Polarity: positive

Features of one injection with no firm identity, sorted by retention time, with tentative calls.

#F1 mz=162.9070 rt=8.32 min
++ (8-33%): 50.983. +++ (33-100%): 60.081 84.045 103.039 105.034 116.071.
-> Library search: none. No formula scored well.

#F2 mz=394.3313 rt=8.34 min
+ (0-8%): 95.086 184.073 184.889 334.311. ++ (8-33%): 90.977. +++ (33-100%): 72.081 [C4H10N+] 132.102 [C6H14NO2+].
-> A weak lead: FA 19:2 amide of valine, C24H43NO3, [M+H]+.

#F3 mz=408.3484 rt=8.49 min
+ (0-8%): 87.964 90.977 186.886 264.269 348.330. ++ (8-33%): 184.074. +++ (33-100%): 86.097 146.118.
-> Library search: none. Ranked ion formulas (unconfirmed): C25H46NO3+ (53% of fragment height). Fragments with one fitting formula: 146.118 C7H16NO2+, 86.097 C5H12N+.
